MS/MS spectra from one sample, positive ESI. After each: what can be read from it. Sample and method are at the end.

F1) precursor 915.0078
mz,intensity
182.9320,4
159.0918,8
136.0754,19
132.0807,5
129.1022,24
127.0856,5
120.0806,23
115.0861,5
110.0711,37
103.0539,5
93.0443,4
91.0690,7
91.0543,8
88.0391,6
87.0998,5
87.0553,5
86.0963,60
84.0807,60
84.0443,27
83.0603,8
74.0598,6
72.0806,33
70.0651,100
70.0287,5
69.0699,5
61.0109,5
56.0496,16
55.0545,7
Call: Fragments with one fitting formula: 159.0918 C10H11N2+, 136.0754 C8H10NO+, 132.0807 C9H10N+, 129.1022 C6H13N2O+, 120.0806 C8H10N+, 110.0711 C5H8N3+, 91.0543 C7H7+, 88.0391 C3H6NO2+, 87.0553 C3H7N2O+, 86.0963 C5H12N+, 84.0807 C5H10N+, 84.0443 C4H6NO+, 83.0603 C4H7N2+, 74.0598 C3H8NO+, 72.0806 C4H10N+, 70.0651 C4H8N+, 69.0699 C5H9+, 56.0496 C3H6N+, 55.0545 C4H7+. Commonly read as 136.0754 (tyrosine immonium), 120.0806 (phenylalanine immonium), 110.0711 (histidine immonium), though other structures fit. RT 303 s.

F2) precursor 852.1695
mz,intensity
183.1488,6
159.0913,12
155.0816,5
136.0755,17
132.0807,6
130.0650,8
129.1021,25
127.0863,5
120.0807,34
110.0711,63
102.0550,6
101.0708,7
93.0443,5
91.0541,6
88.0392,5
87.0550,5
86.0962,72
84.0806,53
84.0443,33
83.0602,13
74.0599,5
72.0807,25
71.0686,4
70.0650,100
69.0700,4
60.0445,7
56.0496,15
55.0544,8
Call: Fragments with one fitting formula: 159.0913 C10H11N2+, 155.0816 C7H11N2O2+, 136.0755 C8H10NO+, 132.0807 C9H10N+, 130.0650 C9H8N+, 129.1021 C6H13N2O+, 120.0807 C8H10N+, 110.0711 C5H8N3+, 102.0550 C4H8NO2+, 101.0708 C4H9N2O+, 91.0541 C7H7+, 87.0550 C3H7N2O+, 86.0962 C5H12N+, 84.0806 C5H10N+, 84.0443 C4H6NO+, 83.0602 C4H7N2+, 72.0807 C4H10N+, 70.0650 C4H8N+, 60.0445 C2H6NO+, 56.0496 C3H6N+, 55.0544 C4H7+. Commonly read as 136.0755 (tyrosine immonium), 120.0807 (phenylalanine immonium), 110.0711 (histidine immonium), though other structures fit. RT 299 s.

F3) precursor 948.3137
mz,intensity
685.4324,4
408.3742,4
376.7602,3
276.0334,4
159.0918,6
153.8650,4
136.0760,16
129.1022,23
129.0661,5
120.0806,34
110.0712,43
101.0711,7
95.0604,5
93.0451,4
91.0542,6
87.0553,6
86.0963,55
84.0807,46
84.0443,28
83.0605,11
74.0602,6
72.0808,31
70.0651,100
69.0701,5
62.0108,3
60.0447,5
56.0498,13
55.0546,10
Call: Fragments with one fitting formula: 159.0918 C10H11N2+, 136.0760 C8H10NO+, 129.1022 C6H13N2O+, 120.0806 C8H10N+, 110.0712 C5H8N3+, 101.0711 C4H9N2O+, 91.0542 C7H7+, 87.0553 C3H7N2O+, 86.0963 C5H12N+, 84.0807 C5H10N+, 84.0443 C4H6NO+, 83.0605 C4H7N2+, 74.0602 C3H8NO+, 72.0808 C4H10N+, 70.0651 C4H8N+, 60.0447 C2H6NO+, 56.0498 C3H6N+, 55.0546 C4H7+. Commonly read as 136.0760 (tyrosine immonium), 120.0806 (phenylalanine immonium), 110.0712 (histidine immonium), though other structures fit. RT 297 s.

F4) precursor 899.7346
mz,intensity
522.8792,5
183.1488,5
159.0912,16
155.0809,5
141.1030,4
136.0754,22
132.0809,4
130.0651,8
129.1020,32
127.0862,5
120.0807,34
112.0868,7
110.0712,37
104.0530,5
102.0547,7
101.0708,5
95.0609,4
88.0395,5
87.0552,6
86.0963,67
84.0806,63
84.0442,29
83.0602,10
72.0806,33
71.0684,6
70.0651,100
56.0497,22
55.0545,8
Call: Fragments with one fitting formula: 159.0912 C10H11N2+, 155.0809 C7H11N2O2+, 136.0754 C8H10NO+, 130.0651 C9H8N+, 129.1020 C6H13N2O+, 120.0807 C8H10N+, 112.0868 C5H10N3+, 110.0712 C5H8N3+, 102.0547 C4H8NO2+, 87.0552 C3H7N2O+, 86.0963 C5H12N+, 84.0806 C5H10N+, 84.0442 C4H6NO+, 83.0602 C4H7N2+, 72.0806 C4H10N+, 70.0651 C4H8N+, 56.0497 C3H6N+, 55.0545 C4H7+. Commonly read as 159.0912 (tryptophan immonium), 136.0754 (tyrosine immonium), 120.0807 (phenylalanine immonium), though other structures fit. RT 301 s.

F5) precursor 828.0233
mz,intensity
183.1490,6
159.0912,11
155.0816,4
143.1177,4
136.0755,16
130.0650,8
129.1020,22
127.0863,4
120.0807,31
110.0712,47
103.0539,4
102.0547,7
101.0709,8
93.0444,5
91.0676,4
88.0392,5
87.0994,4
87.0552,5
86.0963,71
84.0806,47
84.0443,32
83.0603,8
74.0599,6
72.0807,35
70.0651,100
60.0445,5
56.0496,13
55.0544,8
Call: Fragments with one fitting formula: 159.0912 C10H11N2+, 136.0755 C8H10NO+, 130.0650 C9H8N+, 129.1020 C6H13N2O+, 120.0807 C8H10N+, 110.0712 C5H8N3+, 102.0547 C4H8NO2+, 101.0709 C4H9N2O+, 87.0552 C3H7N2O+, 86.0963 C5H12N+, 84.0806 C5H10N+, 84.0443 C4H6NO+, 83.0603 C4H7N2+, 74.0599 C3H8NO+, 72.0807 C4H10N+, 70.0651 C4H8N+, 60.0445 C2H6NO+, 56.0496 C3H6N+, 55.0544 C4H7+. Commonly read as 136.0755 (tyrosine immonium), 120.0807 (phenylalanine immonium), 110.0712 (histidine immonium), though other structures fit. RT 298 s.

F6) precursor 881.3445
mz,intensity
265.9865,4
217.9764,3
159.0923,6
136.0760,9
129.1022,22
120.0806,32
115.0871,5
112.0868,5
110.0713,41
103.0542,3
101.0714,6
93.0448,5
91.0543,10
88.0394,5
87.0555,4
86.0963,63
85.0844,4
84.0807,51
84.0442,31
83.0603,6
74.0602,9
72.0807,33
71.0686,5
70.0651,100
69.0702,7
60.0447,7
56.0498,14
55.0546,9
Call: Fragments with one fitting formula: 136.0760 C8H10NO+, 129.1022 C6H13N2O+, 120.0806 C8H10N+, 110.0713 C5H8N3+, 101.0714 C4H9N2O+, 93.0448 C5H5N2+, 91.0543 C7H7+, 86.0963 C5H12N+, 84.0807 C5H10N+, 84.0442 C4H6NO+, 83.0603 C4H7N2+, 74.0602 C3H8NO+, 72.0807 C4H10N+, 70.0651 C4H8N+, 69.0702 C5H9+, 60.0447 C2H6NO+, 56.0498 C3H6N+, 55.0546 C4H7+. Commonly read as 120.0806 (phenylalanine immonium), 110.0713 (histidine immonium), 86.0963 (leucine or isoleucine immonium), though other structures fit. RT 296 s.

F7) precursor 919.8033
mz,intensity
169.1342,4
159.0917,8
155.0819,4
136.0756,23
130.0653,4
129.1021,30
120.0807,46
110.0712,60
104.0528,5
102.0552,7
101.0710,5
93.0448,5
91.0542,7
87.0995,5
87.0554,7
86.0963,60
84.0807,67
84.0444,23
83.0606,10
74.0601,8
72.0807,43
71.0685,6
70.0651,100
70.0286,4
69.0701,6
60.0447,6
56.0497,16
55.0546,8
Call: Fragments with one fitting formula: 159.0917 C10H11N2+, 136.0756 C8H10NO+, 129.1021 C6H13N2O+, 120.0807 C8H10N+, 110.0712 C5H8N3+, 102.0552 C4H8NO2+, 93.0448 C5H5N2+, 91.0542 C7H7+, 87.0554 C3H7N2O+, 86.0963 C5H12N+, 84.0807 C5H10N+, 84.0444 C4H6NO+, 83.0606 C4H7N2+, 74.0601 C3H8NO+, 72.0807 C4H10N+, 70.0651 C4H8N+, 69.0701 C5H9+, 60.0447 C2H6NO+, 56.0497 C3H6N+, 55.0546 C4H7+. Commonly read as 136.0756 (tyrosine immonium), 120.0807 (phenylalanine immonium), 110.0712 (histidine immonium), though other structures fit. RT 300 s.

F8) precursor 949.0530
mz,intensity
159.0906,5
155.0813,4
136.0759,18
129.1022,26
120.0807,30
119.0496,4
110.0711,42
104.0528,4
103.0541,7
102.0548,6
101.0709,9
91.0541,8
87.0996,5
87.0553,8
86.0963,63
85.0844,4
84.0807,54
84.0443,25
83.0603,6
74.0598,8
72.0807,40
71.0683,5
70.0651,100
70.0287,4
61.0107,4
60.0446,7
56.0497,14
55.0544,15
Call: Fragments with one fitting formula: 136.0759 C8H10NO+, 129.1022 C6H13N2O+, 120.0807 C8H10N+, 110.0711 C5H8N3+, 103.0541 C8H7+, 102.0548 C4H8NO2+, 101.0709 C4H9N2O+, 91.0541 C7H7+, 87.0553 C3H7N2O+, 86.0963 C5H12N+, 84.0807 C5H10N+, 84.0443 C4H6NO+, 83.0603 C4H7N2+, 74.0598 C3H8NO+, 72.0807 C4H10N+, 70.0651 C4H8N+, 60.0446 C2H6NO+, 56.0497 C3H6N+, 55.0544 C4H7+. Commonly read as 136.0759 (tyrosine immonium), 120.0807 (phenylalanine immonium), 110.0711 (histidine immonium), though other structures fit. RT 300 s.

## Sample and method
Sample origin: Mus musculus
Mass spectrometer: Q Exactive
Material: feces
Genotype: wild type
Extract: 70% methanol
Dataset: BAAT knockout mouse metabolome
